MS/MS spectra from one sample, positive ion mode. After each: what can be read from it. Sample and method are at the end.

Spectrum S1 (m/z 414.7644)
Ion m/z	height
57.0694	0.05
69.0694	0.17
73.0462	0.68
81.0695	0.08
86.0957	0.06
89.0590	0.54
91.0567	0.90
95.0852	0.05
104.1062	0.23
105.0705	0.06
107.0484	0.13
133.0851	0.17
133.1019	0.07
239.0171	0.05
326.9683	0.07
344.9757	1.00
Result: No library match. No confident formula. By mass alone: 133.0851 C6H13O3+, 107.0484 C7H7O+, 104.1062 C5H14NO+, 89.0590 C4H9O2+, 86.0957 C5H12N+, 81.0695 C6H9+, 69.0694 C5H9+, 57.0694 C4H9+. Often a marker: 133.0851 (polyethylene glycol unit), 104.1062 (choline), 89.0590 (polyethylene glycol unit); isomers are possible. tR 13.1 min.

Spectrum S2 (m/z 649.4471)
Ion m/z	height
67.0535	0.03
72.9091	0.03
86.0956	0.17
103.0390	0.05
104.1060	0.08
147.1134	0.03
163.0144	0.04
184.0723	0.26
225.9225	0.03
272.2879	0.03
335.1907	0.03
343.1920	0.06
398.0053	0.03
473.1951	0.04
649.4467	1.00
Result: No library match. No confident formula. By mass alone: 104.1060 C5H14NO+, 86.0956 C5H12N+, 67.0535 C5H7+. Often a marker: 104.1060 (choline); isomers are possible. tR 13.1 min.

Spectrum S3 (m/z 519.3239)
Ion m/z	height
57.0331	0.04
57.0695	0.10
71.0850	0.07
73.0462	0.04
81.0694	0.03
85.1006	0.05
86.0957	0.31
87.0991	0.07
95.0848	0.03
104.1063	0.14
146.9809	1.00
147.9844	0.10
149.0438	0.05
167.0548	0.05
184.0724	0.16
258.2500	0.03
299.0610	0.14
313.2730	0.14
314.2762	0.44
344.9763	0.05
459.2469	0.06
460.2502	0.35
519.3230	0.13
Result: A weak lead: LPC 16:0, C24H50NO7P, [M+Na]+. What was isolated is the M+1 isotope of that ion. (p = 0.61). tR 13.2 min.

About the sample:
Species: Homo sapiens
MS platform: Orbitrap Fusion Lumos
Material: plasma (NIST SRM 1950)
Extract: cold ethanol protein precipitation
Method: C18 HSS T3, positive mode
Study: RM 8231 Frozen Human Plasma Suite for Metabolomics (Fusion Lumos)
